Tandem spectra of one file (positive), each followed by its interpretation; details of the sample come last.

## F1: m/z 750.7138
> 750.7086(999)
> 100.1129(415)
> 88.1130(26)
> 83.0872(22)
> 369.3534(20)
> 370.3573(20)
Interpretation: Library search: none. No formula scored well. Small ions: 100.1129 C6H14N+, 88.1130 C5H14N+. Observed at 654 s.

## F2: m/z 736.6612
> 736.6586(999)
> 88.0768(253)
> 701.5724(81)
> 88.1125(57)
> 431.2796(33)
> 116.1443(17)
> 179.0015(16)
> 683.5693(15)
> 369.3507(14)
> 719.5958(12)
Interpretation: Best ion formula, uncertain: C49H86NO3+. Another ion of the same compound would help confirm this. Observed at 642 s.
Fragment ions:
736.6586 precursor
369.3507 C27H45+
116.1443 C7H18N+
88.1125 C5H14N+
88.0768 C4H10NO+

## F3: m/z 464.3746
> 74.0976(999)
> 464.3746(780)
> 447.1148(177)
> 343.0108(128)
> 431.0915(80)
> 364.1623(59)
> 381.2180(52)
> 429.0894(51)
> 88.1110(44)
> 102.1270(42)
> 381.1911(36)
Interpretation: Best ion formula, uncertain: C28H50NO4+. A better scan would help confirm this. Observed at 666 s.

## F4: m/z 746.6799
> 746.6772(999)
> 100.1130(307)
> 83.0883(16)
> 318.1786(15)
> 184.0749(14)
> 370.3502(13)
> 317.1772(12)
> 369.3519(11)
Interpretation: Best ion formula, uncertain: C51H88NO2+. Observed at 628 s.
Fragment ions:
746.6772 precursor
184.0749 C12H10NO+

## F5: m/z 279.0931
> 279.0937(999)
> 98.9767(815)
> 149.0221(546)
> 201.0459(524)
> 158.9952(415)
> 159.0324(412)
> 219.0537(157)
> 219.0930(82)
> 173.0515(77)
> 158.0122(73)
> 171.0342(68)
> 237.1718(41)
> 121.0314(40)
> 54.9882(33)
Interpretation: Composition C18H16OP+; not identified further. Some main peaks are unassigned, so the spectrum may be mixed. Observed at 648 s.

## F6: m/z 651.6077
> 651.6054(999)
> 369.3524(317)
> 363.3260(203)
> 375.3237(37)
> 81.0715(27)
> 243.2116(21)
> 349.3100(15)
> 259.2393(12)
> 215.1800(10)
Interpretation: A weak lead: CE 18:1, C45H78O2, [M+H]+. Observed at 654 s.
Fragment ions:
651.6054 precursor
375.3237 C25H43O2+
369.3524 C27H45+
363.3260 C24H43O2+
349.3100 C23H41O2+
243.2116 C18H27+

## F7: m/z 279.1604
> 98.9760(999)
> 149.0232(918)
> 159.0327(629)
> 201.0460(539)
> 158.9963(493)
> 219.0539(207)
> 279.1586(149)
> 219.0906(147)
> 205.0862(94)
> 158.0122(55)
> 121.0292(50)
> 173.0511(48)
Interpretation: Reads as calcium adduct ion (CaC10H27N2O4+). Observed at 672 s.

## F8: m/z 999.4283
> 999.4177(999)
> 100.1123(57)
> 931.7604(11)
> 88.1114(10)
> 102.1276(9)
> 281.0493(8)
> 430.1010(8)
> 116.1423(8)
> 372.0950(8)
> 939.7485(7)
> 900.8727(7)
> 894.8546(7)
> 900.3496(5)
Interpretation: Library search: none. No formula scored well. Small ions: 102.1276 C6H16N+, 100.1123 C6H14N+, 88.1114 C5H14N+. Observed at 627 s.

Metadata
Source: Homo sapiens
Run details: clinical group: healthy control; treatment: peak exercise; material: plasma; method: reversed-phase LC-MS, positive mode, QTOF
Dataset: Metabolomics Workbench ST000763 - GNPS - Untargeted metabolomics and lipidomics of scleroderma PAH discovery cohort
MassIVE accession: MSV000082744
